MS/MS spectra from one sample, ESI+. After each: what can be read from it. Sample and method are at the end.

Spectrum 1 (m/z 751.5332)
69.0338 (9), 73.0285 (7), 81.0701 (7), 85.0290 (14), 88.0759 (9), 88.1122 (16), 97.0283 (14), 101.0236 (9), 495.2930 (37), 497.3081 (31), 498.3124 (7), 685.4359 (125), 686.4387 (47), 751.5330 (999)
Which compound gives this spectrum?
Small ions: 101.0236 C4H5O3+, 88.1122 C5H14N+, 88.0759 C4H10NO+, 85.0290 C4H5O2+, 69.0338 C4H5O+. No confident formula. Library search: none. RT = 1458 s

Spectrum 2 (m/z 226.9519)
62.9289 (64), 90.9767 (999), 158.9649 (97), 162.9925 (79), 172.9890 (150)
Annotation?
Reads as inorganic or metal-containing ion. RT = 1621 s

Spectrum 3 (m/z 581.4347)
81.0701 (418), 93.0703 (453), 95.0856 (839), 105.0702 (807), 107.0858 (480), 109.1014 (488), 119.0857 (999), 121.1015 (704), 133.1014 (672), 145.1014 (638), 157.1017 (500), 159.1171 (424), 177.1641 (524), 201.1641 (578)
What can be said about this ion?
Ion formula probably C41H57O2+. RT = 1585 s

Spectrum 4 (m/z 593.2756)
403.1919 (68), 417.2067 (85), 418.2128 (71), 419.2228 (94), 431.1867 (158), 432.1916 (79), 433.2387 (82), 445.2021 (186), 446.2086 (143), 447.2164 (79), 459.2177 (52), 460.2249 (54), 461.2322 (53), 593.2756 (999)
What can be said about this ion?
Losses from the precursor: C5H8O4 to 461.2322, C6H10O4 to 447.2164. Peaks explained: 460.2249 C27H30N3O4+, 446.2086 C26H28N3O4+, 418.2128 C25H28N3O3+. Ion C35H37N4O5+, likely [M+H]+ of C35H36N4O5; structure open. Likely class: Tetrapyrroles and derivatives. RT = 1279 s

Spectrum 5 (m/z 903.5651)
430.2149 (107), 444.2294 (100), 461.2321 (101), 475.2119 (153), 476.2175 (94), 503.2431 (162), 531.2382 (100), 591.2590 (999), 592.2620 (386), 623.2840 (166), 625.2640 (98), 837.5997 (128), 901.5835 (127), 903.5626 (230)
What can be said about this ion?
Ion C55H75N4O7+, likely [M+H]+ of C55H74N4O7; structure open. RT = 1534 s

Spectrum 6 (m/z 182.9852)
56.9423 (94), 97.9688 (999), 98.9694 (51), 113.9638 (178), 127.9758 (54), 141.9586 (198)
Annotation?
Reads as inorganic or metal-containing ion. RT = 1691 s

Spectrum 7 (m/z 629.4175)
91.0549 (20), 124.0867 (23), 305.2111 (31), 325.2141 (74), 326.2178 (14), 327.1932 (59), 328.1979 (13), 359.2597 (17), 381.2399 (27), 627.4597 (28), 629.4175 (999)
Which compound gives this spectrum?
Small ions: 124.0867 C6H10N3+, 91.0549 C7H7+. Often a marker: 91.0549 (benzyl or tropylium); isomers are possible. No confident formula. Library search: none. RT = 1297 s

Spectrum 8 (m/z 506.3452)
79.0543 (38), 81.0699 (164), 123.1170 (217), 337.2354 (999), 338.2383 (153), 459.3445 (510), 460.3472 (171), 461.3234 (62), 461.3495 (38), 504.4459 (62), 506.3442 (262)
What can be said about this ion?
Main product ions: 337.2354 C18H34NaO4+, 123.1170 C9H15+, 81.0699 C6H9+. Ion formula probably C27H49NNaO6+. RT = 1308 s

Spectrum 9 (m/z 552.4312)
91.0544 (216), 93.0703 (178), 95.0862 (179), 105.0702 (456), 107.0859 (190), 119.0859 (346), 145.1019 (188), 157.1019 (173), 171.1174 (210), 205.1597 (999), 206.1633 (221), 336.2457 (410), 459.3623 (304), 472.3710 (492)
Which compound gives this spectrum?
Small ions: 171.1174 C13H15+, 119.0859 C9H11+, 107.0859 C8H11+, 105.0702 C8H9+, 91.0544 C7H7+. Often a marker: 91.0544 (benzyl or tropylium); isomers are possible. No confident formula. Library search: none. RT = 1483 s

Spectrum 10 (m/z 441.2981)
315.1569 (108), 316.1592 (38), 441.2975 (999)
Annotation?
[M+Na]+ of C26H42O4; probably Diisononyl phthalate, CC(C)CCCCCCOC(=O)c1ccccc1C(=O)OCCCCCCC(C)C or a near isomer. RT = 1290 s.
Chance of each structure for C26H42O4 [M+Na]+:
  Diisononyl phthalate, CC(C)CCCCCCOC(=O)c1ccccc1C(=O)OCCCCCCC(C)C (74%)
  other (26%)

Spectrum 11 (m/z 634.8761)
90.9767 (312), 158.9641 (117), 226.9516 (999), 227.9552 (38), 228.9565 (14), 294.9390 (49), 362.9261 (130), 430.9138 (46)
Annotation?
Reads as inorganic or metal-containing ion. RT = 1641 s

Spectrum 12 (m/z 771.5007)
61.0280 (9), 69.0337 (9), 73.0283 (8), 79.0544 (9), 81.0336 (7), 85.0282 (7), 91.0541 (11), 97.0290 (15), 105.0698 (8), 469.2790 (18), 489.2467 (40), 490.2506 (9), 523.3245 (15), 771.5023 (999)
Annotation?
Small ions: 97.0290 C5H5O2+, 91.0541 C7H7+, 79.0544 C6H7+, 69.0337 C4H5O+, 61.0280 C2H5O2+. Often a marker: 91.0541 (benzyl or tropylium); isomers are possible. No confident formula. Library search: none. RT = 1325 s

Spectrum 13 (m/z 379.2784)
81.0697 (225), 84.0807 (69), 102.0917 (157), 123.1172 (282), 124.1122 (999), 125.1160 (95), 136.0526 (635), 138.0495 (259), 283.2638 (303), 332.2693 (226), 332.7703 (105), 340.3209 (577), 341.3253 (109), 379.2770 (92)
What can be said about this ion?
Small ions: 124.1122 C8H14N+, 123.1172 C9H15+, 102.0917 C5H12NO+, 84.0807 C5H10N+, 81.0697 C6H9+. No confident formula. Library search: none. RT = 1274 s

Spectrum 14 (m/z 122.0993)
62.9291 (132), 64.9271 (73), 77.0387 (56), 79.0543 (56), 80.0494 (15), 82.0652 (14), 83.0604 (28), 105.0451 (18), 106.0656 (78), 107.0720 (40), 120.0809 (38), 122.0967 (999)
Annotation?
Peaks explained: 106.0656 C7H8N+, 82.0652 C5H8N+, 80.0494 C5H6N+, 79.0543 C6H7+, 77.0387 C6H5+. Ion C8H12N+, likely [M+H]+ of C8H11N; structure open. RT = 1550 s

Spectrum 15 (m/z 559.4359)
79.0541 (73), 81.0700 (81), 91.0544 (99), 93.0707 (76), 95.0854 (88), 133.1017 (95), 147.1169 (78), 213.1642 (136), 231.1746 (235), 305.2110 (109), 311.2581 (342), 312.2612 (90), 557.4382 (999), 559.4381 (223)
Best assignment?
Fragment formulas: 311.2581 C19H35O3+, 231.1746 C16H23O+, 213.1642 C16H21+. Ion formula probably C35H59O5+. RT = 1272 s

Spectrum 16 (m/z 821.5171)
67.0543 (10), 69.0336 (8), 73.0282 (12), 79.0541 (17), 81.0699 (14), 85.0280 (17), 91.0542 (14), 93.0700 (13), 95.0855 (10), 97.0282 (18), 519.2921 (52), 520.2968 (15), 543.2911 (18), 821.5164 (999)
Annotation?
Small ions: 93.0700 C7H9+, 91.0542 C7H7+, 85.0280 C4H5O2+, 81.0699 C6H9+, 79.0541 C6H7+. Often a marker: 91.0542 (benzyl or tropylium); isomers are possible. No confident formula. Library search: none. RT = 1301 s

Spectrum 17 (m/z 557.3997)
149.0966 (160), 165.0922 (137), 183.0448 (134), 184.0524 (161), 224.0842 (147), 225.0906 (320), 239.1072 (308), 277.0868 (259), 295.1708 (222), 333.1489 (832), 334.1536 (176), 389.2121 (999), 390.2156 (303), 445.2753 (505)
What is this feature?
Ranked ion formulas (unconfirmed): C38H53O3+ (score 0.59, explains 73%). If right, neutral C38H52O3, [M+H]+. Assuming C38H53O3+: fragments: 389.2121 C26H29O3+, 333.1489 C22H21O3+. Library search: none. RT = 1454 s

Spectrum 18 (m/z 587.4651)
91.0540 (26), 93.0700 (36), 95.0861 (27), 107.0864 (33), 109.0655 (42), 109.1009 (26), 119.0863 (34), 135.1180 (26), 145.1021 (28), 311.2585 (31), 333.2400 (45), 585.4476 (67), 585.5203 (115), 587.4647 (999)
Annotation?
Main product ions: 333.2400 C19H34NaO3+, 119.0863 C9H11+, 109.0655 C7H9O+, 93.0700 C7H9+. Ion C35H64NaO5+, likely [M+Na]+ of C35H64O5; structure open. RT = 1436 s

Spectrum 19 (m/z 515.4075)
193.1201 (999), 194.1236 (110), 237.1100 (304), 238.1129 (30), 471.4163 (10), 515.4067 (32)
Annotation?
Ranked ion formulas (unconfirmed): C31H56NaO4+ (score 0.09, explains 77%). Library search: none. RT = 1333 s

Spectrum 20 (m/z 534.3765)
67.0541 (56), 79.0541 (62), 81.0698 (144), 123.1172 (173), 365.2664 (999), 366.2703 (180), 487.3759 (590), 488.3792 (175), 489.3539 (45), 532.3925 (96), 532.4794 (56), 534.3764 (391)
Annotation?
Assigned ions: 365.2664 C20H38NaO4+, 123.1172 C9H15+, 81.0698 C6H9+, 79.0541 C6H7+. Ion formula probably C29H53NNaO6+. RT = 1349 s

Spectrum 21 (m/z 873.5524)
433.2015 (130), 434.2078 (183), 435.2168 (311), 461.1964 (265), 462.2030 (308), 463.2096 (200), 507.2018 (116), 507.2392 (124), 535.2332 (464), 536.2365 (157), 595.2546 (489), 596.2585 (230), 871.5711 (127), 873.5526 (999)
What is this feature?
Peaks explained: 595.2546 C34H35N4O6+, 535.2332 C32H31N4O4+, 462.2030 C26H28N3O5+. Ion formula probably C54H73N4O6+. Likely class: Tetrapyrroles and derivatives. RT = 1594 s.
Chance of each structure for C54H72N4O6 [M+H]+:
  CCC1=C(C)C2=NC1=CC1=NC3=C(C4=NC(=CC5=NC(=C2)C(C)=C5C)C(C)C4CCC(=O)OCC=C(C)CCCC(C)CCCC(C)CCCC(C)C)C(O)(C(=O)OC)C(=O)C3=C1C (24%)
  CCC1=C(C)c2cc3[nH]c(cc4nc(c5c6[nH]c(cc1n2)c(C)c6C(=O)C5C(=O)OC)C(CCC(=O)OCC=C(C)CCCC(C)CCCC(C)CCCC(C)C)C4C)c(C)c3C=O (23%)
  C=CC1=C(C)C2=NC1=CC1=NC(=CC3=C(C)C4=C(O)C(O)(C(=O)OC)C(=C5NC(=C2)CC5CCC(=O)OCC=C(C)CCCC(C)CCCC(C)CCCC(C)C)C4=N3)C(CC)=C1C (7%)
  other (46%)

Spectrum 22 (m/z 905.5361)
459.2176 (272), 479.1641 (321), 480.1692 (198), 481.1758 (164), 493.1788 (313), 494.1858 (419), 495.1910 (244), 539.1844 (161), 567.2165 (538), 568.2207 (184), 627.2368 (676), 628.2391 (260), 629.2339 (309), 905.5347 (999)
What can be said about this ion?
Main product ions: 627.2368 C35H36ClN4O5+, 567.2165 C33H32ClN4O3+, 539.1844 C31H28ClN4O3+, 495.1910 C30H27N2O5+. Ion formula probably C55H74ClN4O5+. RT = 1560 s.
Chance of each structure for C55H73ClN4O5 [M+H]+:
  C=CC1=C(C)C2=NC1=CC1=NC(=CC3=C(C)C4=C(O)C(C(=O)OC)C(=C5NC(=C2Cl)C(C)C5CCC(=O)OCC=C(C)CCCC(C)CCCC(C)CCCC(C)C)C4=N3)C(CC)=C1C (13%)
  other (87%)

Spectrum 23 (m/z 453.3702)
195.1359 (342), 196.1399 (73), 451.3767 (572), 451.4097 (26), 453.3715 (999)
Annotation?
Ion C29H50NaO2+, likely [M+Na]+ of C29H50O2; structure open. RT = 1325 s

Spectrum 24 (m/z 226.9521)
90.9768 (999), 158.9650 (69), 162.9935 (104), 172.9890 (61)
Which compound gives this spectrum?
Reads as inorganic or metal-containing ion. RT = 1411 s

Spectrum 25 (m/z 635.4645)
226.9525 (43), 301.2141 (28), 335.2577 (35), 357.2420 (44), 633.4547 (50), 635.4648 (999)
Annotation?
The ion is C39H64NaO5+. RT = 1369 s

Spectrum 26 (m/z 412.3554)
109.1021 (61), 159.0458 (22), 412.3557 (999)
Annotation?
Tentatively N-octyloctadeca-9,12,15-trienamide, CCC=CCC=CCC=CCCCCCCCC(=O)NCCCCCCCC or a related isomer (C26H47NO, [M+Na]+). Likely class: Fatty Acyls. This ion alone may not settle the call. RT = 1282 s

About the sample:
Source: Pseudo-nitzschia multistriata
Acquired on: Bruker Daltonics maXis series
Study design: The marine diatom Pseudo-nitzschia multistriata was studied during sexual reproduction. Vegetative monocultures of two opposite mating types were compared with mixed cultures (cross) at three harvest times. Cell extracts were profiled by untargeted LC-MS/MS.
Material: cell pellet endo-metabolites
Medium: artificial sea water
Title: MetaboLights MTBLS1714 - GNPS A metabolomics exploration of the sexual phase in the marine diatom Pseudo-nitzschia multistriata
